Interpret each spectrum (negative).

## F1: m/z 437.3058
205.1596 100 C14H21O-
437.3058 61 precursor
164.9268 14
174.9558 8
232.9151 6
207.1860 6
132.1719 5
278.7030 5
100.0133 5
ID: [M-H]- of C29H42O3; probably (2,4-ditert-butylphenyl) 3,5-ditert-butyl-4-hydroxybenzoate, CC(C)(C)c1ccc(OC(=O)c2cc(C(C)(C)C)c(O)c(C(C)(C)C)c2)c(C(C)(C)C)c1 or a near isomer. (p = 0.71). RT = 8.2 min Collision energy 30.
Candidates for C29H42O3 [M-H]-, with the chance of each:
- (2,4-ditert-butylphenyl) 3,5-ditert-butyl-4-hydroxybenzoate, CC(C)(C)c1ccc(OC(=O)c2cc(C(C)(C)C)c(O)c(C(C)(C)C)c2)c(C(C)(C)C)c1, p=0.48
- none of these, p=0.52

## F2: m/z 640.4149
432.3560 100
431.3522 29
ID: Composition C35H59O10-; not identified further. What was isolated is the M+1 isotope of that ion. RT = 9.0 min Collision energy 30.

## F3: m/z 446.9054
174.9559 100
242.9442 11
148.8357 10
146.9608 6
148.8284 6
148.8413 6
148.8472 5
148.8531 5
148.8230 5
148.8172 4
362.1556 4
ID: Likely inorganic or metal-containing ion. (p = 0.80). RT = 8.6 min Collision energy 30.

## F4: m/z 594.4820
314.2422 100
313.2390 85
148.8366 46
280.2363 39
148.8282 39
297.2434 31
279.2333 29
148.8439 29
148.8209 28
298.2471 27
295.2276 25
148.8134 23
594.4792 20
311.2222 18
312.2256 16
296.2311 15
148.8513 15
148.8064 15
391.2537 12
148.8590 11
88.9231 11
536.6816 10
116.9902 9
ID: Composition C36H65O6-; not identified further. What was isolated is the M+1 isotope of that ion. RT = 8.2 min Collision energy 30.

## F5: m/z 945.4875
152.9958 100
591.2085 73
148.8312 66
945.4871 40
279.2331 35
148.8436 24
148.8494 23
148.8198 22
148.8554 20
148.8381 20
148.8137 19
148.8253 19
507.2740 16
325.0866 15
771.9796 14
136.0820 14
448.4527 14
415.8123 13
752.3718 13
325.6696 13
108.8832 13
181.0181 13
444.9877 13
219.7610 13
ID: Composition C45H80NaO15P2-; not identified further. This ion alone may not settle the call. RT = 8.8 min Collision energy 30.

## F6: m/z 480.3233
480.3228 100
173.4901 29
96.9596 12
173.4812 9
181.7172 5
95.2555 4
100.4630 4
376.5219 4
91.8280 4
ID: Tentative composition C28H47O4S-. What was isolated is the M+1 isotope of that ion. RT = 7.9 min Collision energy 30.

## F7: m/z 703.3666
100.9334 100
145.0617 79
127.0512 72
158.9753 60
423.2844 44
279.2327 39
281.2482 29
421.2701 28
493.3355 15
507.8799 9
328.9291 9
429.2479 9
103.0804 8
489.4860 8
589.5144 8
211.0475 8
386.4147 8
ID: Formula: undetermined. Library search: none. The spectrum may be mixed. RT = 8.0 min Collision energy 30.

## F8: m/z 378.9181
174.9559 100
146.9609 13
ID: Likely inorganic or metal-containing ion. (p = 0.65). RT = 8.2 min Collision energy 30.

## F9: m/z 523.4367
227.2015 100 C14H27O2-
295.2277 80 C18H31O3-
112.9851 17
277.2177 14 C18H29O2-
313.2386 13 C18H33O4-
281.2490 11 C18H33O2-
171.1018 6 C9H15O3-
512.5047 5
258.7498 5
221.8808 5
164.9222 5
295.8032 4
81.1075 4
267.1619 4
125.1511 4
299.1827 4
133.1552 4
ID: Tentative composition C32H59O5-. (p = 0.89). RT = 9.1 min Collision energy 30.

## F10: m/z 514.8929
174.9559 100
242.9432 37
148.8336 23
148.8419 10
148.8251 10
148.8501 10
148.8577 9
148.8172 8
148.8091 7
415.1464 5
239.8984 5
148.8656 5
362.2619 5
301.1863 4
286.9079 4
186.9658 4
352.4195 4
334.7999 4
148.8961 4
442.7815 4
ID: Likely inorganic or metal-containing ion. (p = 0.80). RT = 9.1 min Collision energy 30.

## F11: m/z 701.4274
655.4208 100 C39H59O8- (CH2O2 lost)
437.2538 53 C24H37O7-
127.0510 29
277.1801 23 C17H25O3-
347.2215 23 C21H31O4-
407.6929 17
98.9388 15
213.0625 14 C6H13O8-
328.3266 13
225.1515 13
545.9446 12
178.9837 12 C4H3O8-
168.1446 11
158.0626 11
ID: Tentative composition C40H61O10-. A better scan would help confirm this. (p = 0.83). RT = 8.0 min Collision energy 30.

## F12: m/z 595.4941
313.2390 100 C18H33O4-
281.2484 48 C18H33O2-
312.2262 23
282.2518 17
311.2228 17 C18H31O4-
433.3597 16
595.4893 10 precursor
297.2438 9 C18H33O3-
283.2542 9
331.2492 7 C18H35O5-
432.3563 6
212.1370 5
211.1334 4 C12H19O3-
431.3520 4
ID: Tentative composition C36H67O6-. Class: Fatty Acyls. (p = 0.89). RT = 9.0 min Collision energy 30.

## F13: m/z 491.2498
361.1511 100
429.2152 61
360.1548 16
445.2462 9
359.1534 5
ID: Tentative formulas, best first: C26H40N2O3PS- (score 0.09, explains 85%). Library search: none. RT = 8.7 min Collision energy 30.

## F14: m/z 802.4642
277.2172 100 C18H29O2-
148.8316 15
279.2325 14 C18H31O2-
148.8407 10
148.8230 10
148.8489 9
148.8149 6
148.8072 5
474.2601 5
148.8566 4
255.2323 4 C16H31O2-
715.7244 4
ID: Probably PE 36:6, C41H70NO8P, as [M-H+HCOONa]-. This ion alone may not settle the call. (p = 0.78). RT = 9.2 min Collision energy 30.

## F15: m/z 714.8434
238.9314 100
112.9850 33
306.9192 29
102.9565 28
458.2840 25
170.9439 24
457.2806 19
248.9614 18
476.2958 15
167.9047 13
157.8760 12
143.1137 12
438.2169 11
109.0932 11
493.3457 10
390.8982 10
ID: Probably not a sample metabolite as such: salt cluster ion, C10H10O20ClNa10-. (p = 0.71). RT = 8.3 min Collision energy 30.

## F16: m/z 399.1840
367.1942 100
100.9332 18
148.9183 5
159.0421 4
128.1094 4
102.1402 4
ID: Tentative formulas, best first: C20H31O6S- (score 0.13, explains 31%). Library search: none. RT = 8.5 min Collision energy 30.

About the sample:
Organism or sample type: Helicoverpa armigera
MS platform: Thermo Fusion Tribrid Orbitrap
Preparation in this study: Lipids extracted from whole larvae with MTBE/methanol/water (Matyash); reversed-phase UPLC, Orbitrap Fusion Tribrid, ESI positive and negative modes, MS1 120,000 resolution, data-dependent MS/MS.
Sample metadata: treatment: artificial diet with rCanPI-7 protease inhibitor; medium: artificial diet; method: negative mode; material: whole larvae; time: early response (0.5-6 h)
Title: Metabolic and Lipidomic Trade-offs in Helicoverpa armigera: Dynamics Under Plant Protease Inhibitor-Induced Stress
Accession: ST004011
